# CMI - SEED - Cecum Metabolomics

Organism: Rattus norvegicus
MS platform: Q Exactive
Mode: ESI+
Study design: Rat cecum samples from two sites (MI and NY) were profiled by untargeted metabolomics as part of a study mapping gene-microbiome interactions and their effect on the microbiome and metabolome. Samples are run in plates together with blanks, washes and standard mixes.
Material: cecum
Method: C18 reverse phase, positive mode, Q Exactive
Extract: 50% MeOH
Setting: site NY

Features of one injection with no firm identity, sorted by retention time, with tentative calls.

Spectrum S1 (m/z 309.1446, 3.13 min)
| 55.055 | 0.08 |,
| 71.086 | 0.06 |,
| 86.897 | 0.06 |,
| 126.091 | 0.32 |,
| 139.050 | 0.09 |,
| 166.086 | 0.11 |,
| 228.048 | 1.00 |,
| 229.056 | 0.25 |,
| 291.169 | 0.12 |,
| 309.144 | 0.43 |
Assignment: The ion is C15H21N2O5+. This scan alone may not settle the call. Much of the strong signal is not assigned to this ion.

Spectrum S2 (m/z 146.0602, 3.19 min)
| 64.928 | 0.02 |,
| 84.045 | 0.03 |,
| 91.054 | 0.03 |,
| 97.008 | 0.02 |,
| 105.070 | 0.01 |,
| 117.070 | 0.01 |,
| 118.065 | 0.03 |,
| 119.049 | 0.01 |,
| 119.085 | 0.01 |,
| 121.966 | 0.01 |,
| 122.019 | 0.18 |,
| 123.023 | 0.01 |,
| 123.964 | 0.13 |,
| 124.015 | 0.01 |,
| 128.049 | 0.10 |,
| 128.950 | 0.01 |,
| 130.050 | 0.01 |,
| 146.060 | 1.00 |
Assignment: The ion is C9H8NO+.

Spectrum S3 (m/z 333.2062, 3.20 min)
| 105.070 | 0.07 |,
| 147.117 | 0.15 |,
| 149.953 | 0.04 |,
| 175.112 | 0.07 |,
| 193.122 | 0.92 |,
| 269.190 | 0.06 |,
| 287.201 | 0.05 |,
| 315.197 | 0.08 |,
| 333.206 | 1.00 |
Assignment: [M+H]+ of C20H28O4; a weak lead is Marrubiin, CC1CC2OC(=O)C3(C)CCCC(C)(C23)C1(O)CCc1ccoc1 or something close to it. Estimated probability 0.54.
Peak formulas, by exact mass: 105.070 C8H9+; 147.117 C11H15+; 175.112 C12H15O+; 193.122 C12H17O2+; 269.190 C19H25O+ (CH2O2 + H2O lost); 287.201 C19H27O2+ (CH2O2 lost); 315.197 C20H27O3+ (H2O lost); 333.206 precursor
Candidates for C20H28O4 [M+H]+, with the chance of each: Marrubiin, CC1CC2OC(=O)C3(C)CCCC(C)(C23)C1(O)CCc1ccoc1, p=0.49; CC1CCC2C3(C)CCCC2(OC3=O)C1(C)CCC1=CC(=O)OC1, p=0.23; CC(=CC1CC(C)=CC(=O)O1)CCCC(C)C1=CC(=O)C(C)(C)O1, p=0.04; other, p=0.24

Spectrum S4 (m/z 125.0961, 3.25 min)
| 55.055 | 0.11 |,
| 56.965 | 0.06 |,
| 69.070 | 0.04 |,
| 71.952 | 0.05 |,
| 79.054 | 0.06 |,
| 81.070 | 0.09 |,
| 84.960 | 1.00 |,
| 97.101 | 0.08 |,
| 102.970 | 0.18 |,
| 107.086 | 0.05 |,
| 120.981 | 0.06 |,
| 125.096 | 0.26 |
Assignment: C8H13O+; most likely C8H12O as [M+H]+. No structure assigned. Much of the strong signal is not assigned to this ion.

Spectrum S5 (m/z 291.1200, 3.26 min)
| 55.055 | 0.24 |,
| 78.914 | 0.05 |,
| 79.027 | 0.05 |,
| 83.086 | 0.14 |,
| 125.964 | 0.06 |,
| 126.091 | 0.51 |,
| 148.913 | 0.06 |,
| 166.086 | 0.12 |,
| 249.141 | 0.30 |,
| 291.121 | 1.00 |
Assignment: Best ion formula, uncertain: C14H20NaO5+. This scan alone may not settle the call.

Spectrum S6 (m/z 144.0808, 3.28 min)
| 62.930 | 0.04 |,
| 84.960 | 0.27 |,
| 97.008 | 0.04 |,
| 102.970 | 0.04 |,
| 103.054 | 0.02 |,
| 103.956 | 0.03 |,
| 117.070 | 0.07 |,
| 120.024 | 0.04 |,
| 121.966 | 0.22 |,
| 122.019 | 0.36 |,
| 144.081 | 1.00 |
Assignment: The ion is C10H10N+. May be an in-source fragment.

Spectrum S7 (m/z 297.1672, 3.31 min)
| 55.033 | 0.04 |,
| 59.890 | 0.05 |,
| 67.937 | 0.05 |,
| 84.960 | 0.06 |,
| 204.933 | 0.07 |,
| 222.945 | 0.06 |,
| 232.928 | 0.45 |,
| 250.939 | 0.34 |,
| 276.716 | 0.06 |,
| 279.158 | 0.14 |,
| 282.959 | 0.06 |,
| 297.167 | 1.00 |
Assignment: Reads as inorganic or metal-containing ion. Estimated probability 0.80.

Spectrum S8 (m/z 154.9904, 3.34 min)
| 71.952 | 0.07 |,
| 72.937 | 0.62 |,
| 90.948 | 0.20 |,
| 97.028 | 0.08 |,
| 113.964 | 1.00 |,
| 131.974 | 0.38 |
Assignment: Reads as inorganic or metal-containing ion. Estimated probability 0.80.
